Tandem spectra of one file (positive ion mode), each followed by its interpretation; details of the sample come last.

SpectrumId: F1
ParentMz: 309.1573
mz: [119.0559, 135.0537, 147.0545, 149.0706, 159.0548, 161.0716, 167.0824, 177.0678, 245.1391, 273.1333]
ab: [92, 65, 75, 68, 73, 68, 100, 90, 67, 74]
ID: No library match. Formula: undetermined. RT 0.8 min.

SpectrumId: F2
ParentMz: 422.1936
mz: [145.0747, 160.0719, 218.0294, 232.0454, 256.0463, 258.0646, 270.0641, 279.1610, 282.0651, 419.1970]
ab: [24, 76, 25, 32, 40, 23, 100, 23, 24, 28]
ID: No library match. Formula: undetermined. RT 1.7 min.

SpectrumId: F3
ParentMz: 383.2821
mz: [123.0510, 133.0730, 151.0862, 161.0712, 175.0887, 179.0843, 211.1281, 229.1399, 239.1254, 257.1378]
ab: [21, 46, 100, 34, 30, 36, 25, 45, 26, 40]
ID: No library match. Formula: undetermined. RT 2.7 min.

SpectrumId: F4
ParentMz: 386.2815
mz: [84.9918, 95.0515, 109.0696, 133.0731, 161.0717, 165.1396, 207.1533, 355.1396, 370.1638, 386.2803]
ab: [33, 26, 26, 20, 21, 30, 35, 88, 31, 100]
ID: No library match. Formula: undetermined. RT 2.2 min.

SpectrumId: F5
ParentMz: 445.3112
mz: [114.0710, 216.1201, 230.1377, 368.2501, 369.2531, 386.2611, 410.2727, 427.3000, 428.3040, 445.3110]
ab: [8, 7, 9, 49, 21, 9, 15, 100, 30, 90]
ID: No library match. Formula: undetermined. Precursor loses H2O to 427.3000, H2O + NH3 to 410.2727. RT 2.1 min.

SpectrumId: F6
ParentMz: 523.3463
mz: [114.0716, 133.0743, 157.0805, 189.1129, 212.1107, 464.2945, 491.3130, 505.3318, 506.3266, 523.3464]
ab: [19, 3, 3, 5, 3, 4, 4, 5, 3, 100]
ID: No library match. Formula: undetermined. RT 2.1 min.

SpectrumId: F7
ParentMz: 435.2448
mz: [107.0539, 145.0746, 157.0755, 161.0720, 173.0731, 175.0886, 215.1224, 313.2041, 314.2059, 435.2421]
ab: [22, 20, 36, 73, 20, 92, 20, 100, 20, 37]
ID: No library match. Formula: undetermined. By mass alone: 157.0755 C10H9N2+. RT 6.2 min.

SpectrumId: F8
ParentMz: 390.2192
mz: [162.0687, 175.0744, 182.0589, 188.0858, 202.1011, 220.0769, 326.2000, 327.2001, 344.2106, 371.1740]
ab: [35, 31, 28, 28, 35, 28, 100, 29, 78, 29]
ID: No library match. Formula: undetermined. RT 2.9 min.

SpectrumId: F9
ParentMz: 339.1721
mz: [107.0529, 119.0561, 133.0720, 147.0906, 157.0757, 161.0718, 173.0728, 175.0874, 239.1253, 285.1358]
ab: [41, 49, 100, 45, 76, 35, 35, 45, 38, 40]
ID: Likely formula C20H22N2O3 ([M+H]+, ion C20H23N2O3+). RT 1.3 min.

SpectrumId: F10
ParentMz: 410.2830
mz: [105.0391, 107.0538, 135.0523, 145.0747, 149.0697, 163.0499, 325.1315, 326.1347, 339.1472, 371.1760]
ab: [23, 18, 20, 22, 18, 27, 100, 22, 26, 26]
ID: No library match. Formula: undetermined. RT 3.8 min.

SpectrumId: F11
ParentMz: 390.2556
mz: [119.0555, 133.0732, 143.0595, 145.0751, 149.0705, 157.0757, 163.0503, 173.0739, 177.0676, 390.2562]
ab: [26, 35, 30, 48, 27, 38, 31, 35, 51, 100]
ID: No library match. Formula: undetermined. By mass alone: 157.0757 C10H9N2+. RT 1.6 min.

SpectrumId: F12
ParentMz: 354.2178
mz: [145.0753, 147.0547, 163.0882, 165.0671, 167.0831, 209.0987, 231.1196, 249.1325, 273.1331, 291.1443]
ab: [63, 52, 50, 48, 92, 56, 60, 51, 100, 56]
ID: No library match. Formula: undetermined. RT 0.9 min.

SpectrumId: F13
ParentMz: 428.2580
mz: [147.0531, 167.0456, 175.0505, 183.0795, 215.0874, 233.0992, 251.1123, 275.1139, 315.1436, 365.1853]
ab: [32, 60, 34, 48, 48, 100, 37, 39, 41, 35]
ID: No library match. Formula: undetermined. RT 1.4 min.

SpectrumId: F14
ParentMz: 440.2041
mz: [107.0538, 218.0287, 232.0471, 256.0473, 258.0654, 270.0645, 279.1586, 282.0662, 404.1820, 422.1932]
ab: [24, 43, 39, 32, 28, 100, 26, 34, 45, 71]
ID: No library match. Formula: undetermined. Precursor loses H2O to 422.1932, 2 H2O to 404.1820. RT 1.4 min.

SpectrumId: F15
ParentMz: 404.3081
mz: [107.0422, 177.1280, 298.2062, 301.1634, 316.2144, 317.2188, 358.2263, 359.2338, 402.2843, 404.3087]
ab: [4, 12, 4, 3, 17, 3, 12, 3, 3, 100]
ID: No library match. Formula: undetermined. RT 1.3 min.

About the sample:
Species: Sarcophyton trocheliophorum
Instrument: maXis
Study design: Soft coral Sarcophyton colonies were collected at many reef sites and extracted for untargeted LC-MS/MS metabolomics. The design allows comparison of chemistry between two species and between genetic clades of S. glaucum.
Extract: dichloromethane-methanol (1:1)
Material: soft coral tissue, dried
Latitude and longitude as deposited: 7.31 N, 134.52 E
Method: C18 reverse phase, ESI positive, maXis
Dataset: Sarcophyton coral samples from Palau
